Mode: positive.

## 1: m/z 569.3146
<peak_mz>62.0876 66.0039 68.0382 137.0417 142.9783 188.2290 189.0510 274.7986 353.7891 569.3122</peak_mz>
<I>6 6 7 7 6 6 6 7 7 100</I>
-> The ion is C24H50NaO13+. This ion alone may not settle the call. Elutes at 239 s.

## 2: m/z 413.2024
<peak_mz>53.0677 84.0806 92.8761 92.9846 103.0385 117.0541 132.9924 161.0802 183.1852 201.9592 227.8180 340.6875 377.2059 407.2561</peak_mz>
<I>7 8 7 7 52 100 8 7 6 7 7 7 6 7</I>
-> Best ion formula, uncertain: C17H33O11+. Class: Carboxylic acids and derivatives. Confidence 0.75. Elutes at 239 s.
Chance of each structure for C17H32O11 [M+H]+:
  COC(=O)COCCOCCOCCOCCOCCOCCOCC(=O)O: 0.17
  COCOC(C(=O)OC)C(CC(O)CC(OC)C(OCOC)C(=O)OC)OC: 0.08
  something else: 0.75
Peaks:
  103.0385 C4H7O3+
  117.0541 C5H9O3+
  161.0802 C7H13O4+

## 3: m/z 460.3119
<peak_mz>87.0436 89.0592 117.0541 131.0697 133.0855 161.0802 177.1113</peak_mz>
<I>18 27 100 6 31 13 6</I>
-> Ion C20H46NO10+, likely [M+NH4]+ of C20H42O10; structure open. Class: Organooxygen compounds. Confidence 0.85. Elutes at 246 s.
Peaks:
  87.0436 C4H7O2+
  89.0592 C4H9O2+
  117.0541 C5H9O3+
  131.0697 C6H11O3+
  133.0855 C6H13O3+
  161.0802 C7H13O4+
  177.1113 C8H17O4+

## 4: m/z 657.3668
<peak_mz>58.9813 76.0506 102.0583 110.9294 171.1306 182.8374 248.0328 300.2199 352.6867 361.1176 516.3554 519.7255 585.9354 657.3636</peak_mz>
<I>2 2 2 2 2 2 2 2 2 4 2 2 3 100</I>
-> Best ion formula, uncertain: C28H58NaO15+. This ion alone may not settle the call. Elutes at 257 s.

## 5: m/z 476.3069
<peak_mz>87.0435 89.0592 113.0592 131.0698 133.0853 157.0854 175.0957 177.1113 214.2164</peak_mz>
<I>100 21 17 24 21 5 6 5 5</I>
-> Likely decaethylene glycol, OCCOCCOCCOCCOCCOCCOCCOCCOCCOCCO (C20H42O11, [M+NH4]+). Class: Organooxygen compounds. Confidence 0.73. Elutes at 259 s.
Chance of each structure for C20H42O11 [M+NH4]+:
  decaethylene glycol, OCCOCCOCCOCCOCCOCCOCCOCCOCCOCCO: 0.73
  COC(COCCOCCOCCOCCOCCOCCOCCOCCO)OC: 0.03
  something else: 0.24
Peaks:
  87.0435 C4H7O2+
  89.0592 C4H9O2+ (*CCOCCO)
  113.0592 C6H9O2+
  131.0698 C6H11O3+
  133.0853 C6H13O3+ (*CCOCCOCCO)
  157.0854 C8H13O3+
  175.0957 C8H15O4+
  177.1113 C8H17O4+ (*CCOCCOCCOCCO)
  214.2164 C13H28NO+

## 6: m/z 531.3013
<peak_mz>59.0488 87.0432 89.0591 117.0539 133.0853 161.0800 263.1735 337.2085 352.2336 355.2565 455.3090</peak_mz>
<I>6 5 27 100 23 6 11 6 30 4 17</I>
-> Tentatively COC(=O)COCCOCCOCCOCCOCCOCCOCCOCCOCCOCCO (C23H46O13, [M+H]+). Class: Carboxylic acids and derivatives. Confidence 0.65. Elutes at 268 s.
Chance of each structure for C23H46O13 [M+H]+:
  COC(=O)COCCOCCOCCOCCOCCOCCOCCOCCOCCOCCO: 0.65
  O=C(O)CCOCCOCCOCCOCCOCCOCCOCCOCCOCCOCCO: 0.03
  something else: 0.32
Peaks:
  59.0488 C3H7O+
  87.0432 C4H7O2+
  89.0591 C4H9O2+
  117.0539 C5H9O3+
  133.0853 C6H13O3+
  161.0800 C7H13O4+

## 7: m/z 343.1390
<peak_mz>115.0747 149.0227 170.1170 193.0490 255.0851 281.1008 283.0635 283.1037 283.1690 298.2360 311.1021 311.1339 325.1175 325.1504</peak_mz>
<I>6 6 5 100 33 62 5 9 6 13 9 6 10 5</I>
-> Formula candidates: C16H23O8+ 0.55. The first would be C16H22O8 as [M+H]+. If C16H23O8+: assigned ions: 281.1008 C14H17O6+, 255.0851 C12H15O6+, 193.0490 C10H9O4+, 149.0227 C8H5O3+, 115.0747 C6H11O2+. Elutes at 274 s.

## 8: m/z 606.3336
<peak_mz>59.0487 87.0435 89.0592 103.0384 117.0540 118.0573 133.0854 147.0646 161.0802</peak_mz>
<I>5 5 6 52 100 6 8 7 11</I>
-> Likely COC(=O)COCCOCCOCCOCCOCCOCCOCCOCCOCCOCCOCC(=O)O (C25H48O15, [M+NH4]+). Class: Carboxylic acids and derivatives. Confidence 0.71. Elutes at 281 s.
Chance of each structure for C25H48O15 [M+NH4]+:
  COC(=O)COCCOCCOCCOCCOCCOCCOCCOCCOCCOCCOCC(=O)O: 0.71
  something else: 0.29
Peaks:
  59.0487 C3H7O+
  87.0435 C4H7O2+
  89.0592 C4H9O2+
  103.0384 C4H7O3+
  117.0540 C5H9O3+ (*CCOCC(=O)OC)
  133.0854 C6H13O3+
  147.0646 C6H11O4+
  161.0802 C7H13O4+ (*CCOCCOCC(=O)OC)

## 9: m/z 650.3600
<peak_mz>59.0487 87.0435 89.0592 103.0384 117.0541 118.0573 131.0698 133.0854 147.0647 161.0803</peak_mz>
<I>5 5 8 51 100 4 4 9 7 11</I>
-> Likely COC(=O)COCCOCCOCCOCCOCCOCCOCCOCCOCCOCCOCCOCC(=O)O (C27H52O16, [M+NH4]+). Class: Carboxylic acids and derivatives. Confidence 0.71. Elutes at 289 s.
Chance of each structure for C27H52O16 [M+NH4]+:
  COC(=O)COCCOCCOCCOCCOCCOCCOCCOCCOCCOCCOCCOCC(=O)O: 0.71
  something else: 0.29
Peaks:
  59.0487 C3H7O+
  87.0435 C4H7O2+
  89.0592 C4H9O2+
  103.0384 C4H7O3+
  117.0541 C5H9O3+ (*CCOCC(=O)OC)
  131.0698 C6H11O3+
  133.0854 C6H13O3+
  147.0647 C6H11O4+
  161.0803 C7H13O4+ (*CCOCCOCC(=O)OC)

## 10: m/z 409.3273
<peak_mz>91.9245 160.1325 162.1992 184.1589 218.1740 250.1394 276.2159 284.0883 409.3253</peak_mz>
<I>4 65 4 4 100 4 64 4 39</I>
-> Ion C20H45N2O6+, likely [M+H]+ of C20H44N2O6; structure open. Confidence 0.79. Elutes at 292 s.
Chance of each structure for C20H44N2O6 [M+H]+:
  CC(O)COC(C)CN(CCN(CC(C)O)CC(C)OCC(C)O)CC(C)O (in silico): 0.10
  something else: 0.90
Peaks:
  160.1325 C8H18NO2+
  218.1740 C11H24NO3+ loss of C9H21NO3
  276.2159 C14H30NO4+ loss of C6H15NO2
  409.3253 C20H45N2O6+ precursor

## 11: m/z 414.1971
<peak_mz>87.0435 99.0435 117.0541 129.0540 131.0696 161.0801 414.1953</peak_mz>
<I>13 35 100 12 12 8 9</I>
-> Ion C16H32NO11+, likely [M+NH4]+ of C16H28O11; structure open. Confidence 0.85. Elutes at 292 s.
Peaks:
  87.0435 C4H7O2+
  99.0435 C5H7O2+
  117.0541 C5H9O3+
  129.0540 C6H9O3+
  131.0696 C6H11O3+
  161.0801 C7H13O4+
  414.1953 C16H32NO11+ precursor

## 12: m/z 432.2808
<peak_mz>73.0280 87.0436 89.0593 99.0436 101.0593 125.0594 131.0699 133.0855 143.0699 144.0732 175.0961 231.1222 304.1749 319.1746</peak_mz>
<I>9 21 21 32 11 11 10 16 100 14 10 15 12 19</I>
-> [M+NH4]+ of C18H38O10; a weak lead is Nonaethylene glycol, OCCOCCOCCOCCOCCOCCOCCOCCOCCO or something close to it. Confidence 0.54. Elutes at 296 s.
Chance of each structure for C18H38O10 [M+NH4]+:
  Nonaethylene glycol, OCCOCCOCCOCCOCCOCCOCCOCCOCCO: 0.25
  something else: 0.75
Peaks:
  73.0280 C3H5O2+
  87.0436 C4H7O2+
  89.0593 C4H9O2+
  99.0436 C5H7O2+
  101.0593 C5H9O2+
  125.0594 C7H9O2+
  131.0699 C6H11O3+
  133.0855 C6H13O3+
  143.0699 C7H11O3+
  175.0961 C8H15O4+
  231.1222 C11H19O5+
  319.1746 C15H27O7+ loss of C3H15NO3

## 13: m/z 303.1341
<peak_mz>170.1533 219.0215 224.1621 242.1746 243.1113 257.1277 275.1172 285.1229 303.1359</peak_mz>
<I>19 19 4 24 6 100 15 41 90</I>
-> Losses from the precursor: H2O to 285.1229, CH2O2 to 257.1277. Formula candidates: C16H19N2O4+ 0.90. The first would be C16H18N2O4 as [M+H]+. If C16H19N2O4+: main product ions: 285.1229 C16H17N2O3+, 257.1277 C15H17N2O2+, 243.1113 C14H15N2O2+. Elutes at 309 s.

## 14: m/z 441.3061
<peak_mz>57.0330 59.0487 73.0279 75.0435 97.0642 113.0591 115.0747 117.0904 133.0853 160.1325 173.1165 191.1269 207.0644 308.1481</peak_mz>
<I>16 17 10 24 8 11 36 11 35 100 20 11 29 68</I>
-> Ion C21H45O9+, likely [M+H]+ of C21H44O9; structure open. Elutes at 310 s.

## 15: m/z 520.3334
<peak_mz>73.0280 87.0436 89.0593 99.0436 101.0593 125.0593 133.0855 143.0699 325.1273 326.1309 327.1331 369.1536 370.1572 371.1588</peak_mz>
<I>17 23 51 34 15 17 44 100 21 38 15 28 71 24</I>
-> Ion C22H50NO12+, likely [M+NH4]+ of C22H46O12; structure open. Confidence 0.77. Elutes at 317 s.
Chance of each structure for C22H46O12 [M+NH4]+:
  undecaethylene glycol, OCCOCCOCCOCCOCCOCCOCCOCCOCCOCCOCCO: 0.10
  something else: 0.90
Peaks:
  73.0280 C3H5O2+
  87.0436 C4H7O2+
  89.0593 C4H9O2+
  99.0436 C5H7O2+
  101.0593 C5H9O2+
  125.0593 C7H9O2+
  133.0855 C6H13O3+
  143.0699 C7H11O3+

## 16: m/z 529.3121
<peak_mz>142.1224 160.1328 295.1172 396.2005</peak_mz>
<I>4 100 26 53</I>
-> By mass alone: 160.1328 C8H18NO2+. Formula candidates: C26H45N2O9+ 0.29. Elutes at 324 s.

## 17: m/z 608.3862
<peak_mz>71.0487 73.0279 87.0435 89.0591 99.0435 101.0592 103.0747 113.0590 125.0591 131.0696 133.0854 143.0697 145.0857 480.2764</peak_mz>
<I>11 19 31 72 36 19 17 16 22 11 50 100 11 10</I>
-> [M+NH4]+ of C26H54O14; a weak lead is HO-PEG13-OH, OCCOCCOCCOCCOCCOCCOCCOCCOCCOCCOCCOCCOCCO or something close to it. Confidence 0.51. Elutes at 329 s.
Chance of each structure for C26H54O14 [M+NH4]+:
  HO-PEG13-OH, OCCOCCOCCOCCOCCOCCOCCOCCOCCOCCOCCOCCOCCO: 0.17
  something else: 0.83
Peaks:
  71.0487 C4H7O+
  73.0279 C3H5O2+
  87.0435 C4H7O2+
  89.0591 C4H9O2+
  99.0435 C5H7O2+
  101.0592 C5H9O2+
  103.0747 C5H11O2+
  113.0590 C6H9O2+
  125.0591 C7H9O2+
  131.0696 C6H11O3+
  133.0854 C6H13O3+
  143.0697 C7H11O3+
  145.0857 C7H13O3+

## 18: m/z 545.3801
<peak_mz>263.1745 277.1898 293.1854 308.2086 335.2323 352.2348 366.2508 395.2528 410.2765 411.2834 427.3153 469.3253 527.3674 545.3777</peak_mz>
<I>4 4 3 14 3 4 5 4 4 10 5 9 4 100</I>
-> Losses from the precursor: H2O to 527.3674. Elutes at 332 s.

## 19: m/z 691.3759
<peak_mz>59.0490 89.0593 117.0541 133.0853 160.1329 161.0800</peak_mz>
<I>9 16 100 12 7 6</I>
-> Likely O=C(O)CCOCCOCCOCCOCCOCCOCCOCCOCCOCCOCCOCCOCCOCCC(=O)O (C30H58O17, [M+H]+). Class: Carboxylic acids and derivatives. Confidence 0.70. Elutes at 333 s.
Chance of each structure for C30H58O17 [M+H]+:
  O=C(O)CCOCCOCCOCCOCCOCCOCCOCCOCCOCCOCCOCCOCCOCCC(=O)O: 0.70
  something else: 0.30
Peaks:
  59.0490 C3H7O+
  89.0593 C4H9O2+
  117.0541 C5H9O3+ (*CCOCCC(=O)O)
  133.0853 C6H13O3+
  161.0800 C7H13O4+ (*CCOCCOCCC(=O)O)

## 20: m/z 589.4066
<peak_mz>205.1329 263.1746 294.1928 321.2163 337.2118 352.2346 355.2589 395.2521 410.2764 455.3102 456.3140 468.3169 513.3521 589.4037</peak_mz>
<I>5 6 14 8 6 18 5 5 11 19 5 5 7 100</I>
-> No annotation. Elutes at 336 s.

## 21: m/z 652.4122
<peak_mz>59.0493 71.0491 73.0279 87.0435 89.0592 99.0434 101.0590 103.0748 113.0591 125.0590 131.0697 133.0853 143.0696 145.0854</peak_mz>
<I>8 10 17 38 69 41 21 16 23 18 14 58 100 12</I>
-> [M+NH4]+ of C28H58O15; a weak lead is HO-PEG14-OH, OCCOCCOCCOCCOCCOCCOCCOCCOCCOCCOCCOCCOCCOCCO or something close to it. Confidence 0.51. Elutes at 337 s.
Peaks:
  59.0493 C3H7O+
  71.0491 C4H7O+
  73.0279 C3H5O2+
  87.0435 C4H7O2+
  89.0592 C4H9O2+
  99.0434 C5H7O2+
  101.0590 C5H9O2+
  103.0748 C5H11O2+
  113.0591 C6H9O2+
  125.0590 C7H9O2+
  131.0697 C6H11O3+
  133.0853 C6H13O3+
  143.0696 C7H11O3+
  145.0854 C7H13O3+

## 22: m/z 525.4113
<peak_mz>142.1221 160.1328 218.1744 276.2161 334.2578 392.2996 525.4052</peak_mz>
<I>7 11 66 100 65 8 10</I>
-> Ion C26H57N2O8+, likely [M+H]+ of C26H56N2O8; structure open. Class: Organooxygen compounds. Confidence 0.79. Elutes at 338 s.
Chance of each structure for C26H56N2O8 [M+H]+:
  CC(O)COC(C)CN(CCN(CC(C)OCC(C)O)CC(C)OCC(C)O)CC(C)OCC(C)O: 0.48
  CC(CO)OCC(C)N(CCN(CC(C)OC(C)CO)C(C)COC(C)CO)CC(C)OC(C)CO: 0.04
  something else: 0.48
Peaks:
  142.1221 C8H16NO+
  160.1328 C8H18NO2+
  218.1744 C11H24NO3+
  276.2161 C14H30NO4+
  334.2578 C17H36NO5+ loss of C9H21NO3
  392.2996 C20H42NO6+ loss of C6H15NO2
  525.4052 C26H57N2O8+ precursor

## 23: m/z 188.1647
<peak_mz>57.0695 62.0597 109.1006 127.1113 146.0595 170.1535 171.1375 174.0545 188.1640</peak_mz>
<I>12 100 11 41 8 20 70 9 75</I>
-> Tentatively NAE 8:0, CCCCCCCC(=O)NCCO (C10H21NO2, [M+H]+). Class: Organonitrogen compounds. Confidence 0.53. Elutes at 343 s.
Chance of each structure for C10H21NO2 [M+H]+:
  NAE 8:0, CCCCCCCC(=O)NCCO: 0.53
  2-aminoethyl octanoate, CCCCCCCC(=O)OCCN (in silico): 0.03
  something else: 0.44
Peaks:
  57.0695 C4H9+ loss of C6H13NO2
  62.0597 C2H8NO+ loss of C8H14O
  109.1006 C8H13+ loss of C2H9NO2
  127.1113 C8H15O+ loss of C2H7NO
  170.1535 C10H20NO+ loss of H2O
  171.1375 C10H19O2+ loss of NH3
  188.1640 C10H22NO2+ precursor

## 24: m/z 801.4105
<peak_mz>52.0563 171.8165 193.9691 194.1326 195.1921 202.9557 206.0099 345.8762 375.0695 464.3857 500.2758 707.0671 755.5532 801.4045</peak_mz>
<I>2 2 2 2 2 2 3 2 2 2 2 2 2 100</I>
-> The ion is C34H66NaO19+. This ion alone may not settle the call. Elutes at 346 s.

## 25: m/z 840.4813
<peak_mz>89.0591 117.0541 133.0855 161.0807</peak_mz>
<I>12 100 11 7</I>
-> By mass alone: 133.0855 C6H13O3+, 117.0541 C5H9O3+, 89.0591 C4H9O2+. Elutes at 350 s.

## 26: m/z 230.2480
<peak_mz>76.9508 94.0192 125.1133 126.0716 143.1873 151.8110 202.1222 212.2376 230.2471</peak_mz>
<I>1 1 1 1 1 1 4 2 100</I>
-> Best ion formula, uncertain: C14H32NO+. Elutes at 352 s.

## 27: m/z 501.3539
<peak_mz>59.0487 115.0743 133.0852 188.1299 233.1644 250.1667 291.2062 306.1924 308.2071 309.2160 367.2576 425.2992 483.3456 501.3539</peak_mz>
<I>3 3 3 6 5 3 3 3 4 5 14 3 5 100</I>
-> By mass alone: 133.0852 C6H13O3+, 59.0487 C3H7O+. Commonly read as 133.0852 (polyethylene glycol unit), though other structures fit. Elutes at 354 s.

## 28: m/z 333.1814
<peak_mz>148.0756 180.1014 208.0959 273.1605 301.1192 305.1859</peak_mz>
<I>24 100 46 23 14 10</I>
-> Formula candidates: C18H25N2O4+ 0.51. The first would be C18H24N2O4 as [M+H]+. If C18H25N2O4+: main product ions: 208.0959 C11H14NO3+, 180.1014 C10H14NO2+, 148.0756 C9H10NO+. Elutes at 358 s.

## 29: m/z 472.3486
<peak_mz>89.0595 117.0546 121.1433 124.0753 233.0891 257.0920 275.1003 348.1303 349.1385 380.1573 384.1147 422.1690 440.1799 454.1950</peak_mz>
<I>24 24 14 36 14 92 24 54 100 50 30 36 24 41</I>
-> The ion is C22H50NO9+. A better scan would help confirm this. Elutes at 359 s.

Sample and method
Source given for the study: environmental samples
MS platform: LTQ Orbitrap Elite
Study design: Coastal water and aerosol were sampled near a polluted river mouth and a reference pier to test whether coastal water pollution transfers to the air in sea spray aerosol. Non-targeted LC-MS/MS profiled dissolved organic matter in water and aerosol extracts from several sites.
Latitude and longitude as deposited: 32.55 N, 117.08 W
Extract: PPL solid-phase extraction
Method: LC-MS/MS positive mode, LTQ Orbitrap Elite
Site: Tijuana River
Setting: river water (Tijuana River)
Material: seawater or river water
Data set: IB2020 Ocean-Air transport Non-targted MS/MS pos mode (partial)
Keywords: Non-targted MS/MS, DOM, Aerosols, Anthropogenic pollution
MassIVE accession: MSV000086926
